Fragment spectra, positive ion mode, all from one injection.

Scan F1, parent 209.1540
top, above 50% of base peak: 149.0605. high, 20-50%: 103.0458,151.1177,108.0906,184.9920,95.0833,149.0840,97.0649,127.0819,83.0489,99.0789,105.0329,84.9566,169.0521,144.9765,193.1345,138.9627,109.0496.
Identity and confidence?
Tentative composition C13H21O2+. Another ion of the same compound would help confirm this. Some main peaks are unassigned, so the spectrum may be mixed. Retention time: 1.4 min.

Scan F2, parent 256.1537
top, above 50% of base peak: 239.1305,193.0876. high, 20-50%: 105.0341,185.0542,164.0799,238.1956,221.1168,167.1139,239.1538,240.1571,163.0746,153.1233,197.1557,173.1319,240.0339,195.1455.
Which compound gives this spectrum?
Tentative composition C13H22NO4+. This spectrum alone may not be enough to confirm it. Retention time: 1.2 min.

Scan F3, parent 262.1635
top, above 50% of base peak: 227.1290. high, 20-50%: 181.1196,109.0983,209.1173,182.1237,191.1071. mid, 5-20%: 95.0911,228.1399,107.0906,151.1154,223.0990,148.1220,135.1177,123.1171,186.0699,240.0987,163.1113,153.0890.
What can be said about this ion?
Tentative composition C12H24NO5+. A better scan would help confirm this. Some main peaks are unassigned, so the spectrum may be mixed. Retention time: 3.5 min.

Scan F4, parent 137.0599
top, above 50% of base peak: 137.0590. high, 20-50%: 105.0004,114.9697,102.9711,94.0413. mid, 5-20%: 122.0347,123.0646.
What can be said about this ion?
Tentative composition C8H9O2+. A better scan would help confirm this. Retention time: 2.3 min.

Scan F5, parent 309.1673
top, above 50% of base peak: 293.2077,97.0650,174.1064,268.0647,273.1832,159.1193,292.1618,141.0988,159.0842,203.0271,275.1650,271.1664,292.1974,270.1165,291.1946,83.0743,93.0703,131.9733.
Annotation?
Tentative composition C17H25O5+. A better scan would help confirm this. Some main peaks are unassigned, so the spectrum may be mixed. Retention time: 3.7 min.

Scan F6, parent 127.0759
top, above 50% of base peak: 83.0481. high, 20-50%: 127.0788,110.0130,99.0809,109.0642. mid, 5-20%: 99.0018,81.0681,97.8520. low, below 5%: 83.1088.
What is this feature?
Tentative composition C7H11O2+. Possibly formed in the source. Confidence 0.69. Retention time: 3.6 min.
Assigned peaks: m/z 83.0481 C5H7O+; m/z 99.0809 C6H11O+; m/z 109.0642 C7H9O+

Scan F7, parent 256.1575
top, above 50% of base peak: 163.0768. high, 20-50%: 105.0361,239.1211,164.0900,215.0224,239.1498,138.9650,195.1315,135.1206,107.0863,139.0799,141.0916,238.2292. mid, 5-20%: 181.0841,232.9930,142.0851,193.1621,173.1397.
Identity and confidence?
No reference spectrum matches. No confident formula. Low-mass fragments fit 107.0863 C8H11+. Retention time: 1.3 min.

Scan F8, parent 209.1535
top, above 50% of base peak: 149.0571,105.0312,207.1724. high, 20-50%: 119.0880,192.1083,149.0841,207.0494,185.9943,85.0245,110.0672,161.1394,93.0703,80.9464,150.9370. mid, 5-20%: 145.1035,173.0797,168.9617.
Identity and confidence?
Tentative composition C13H21O2+. Another ion of the same compound would help confirm this. Some main peaks are unassigned, so the spectrum may be mixed. Retention time: 2.0 min.

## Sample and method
Study organism: Homo sapiens
MS platform: maXis
Preparation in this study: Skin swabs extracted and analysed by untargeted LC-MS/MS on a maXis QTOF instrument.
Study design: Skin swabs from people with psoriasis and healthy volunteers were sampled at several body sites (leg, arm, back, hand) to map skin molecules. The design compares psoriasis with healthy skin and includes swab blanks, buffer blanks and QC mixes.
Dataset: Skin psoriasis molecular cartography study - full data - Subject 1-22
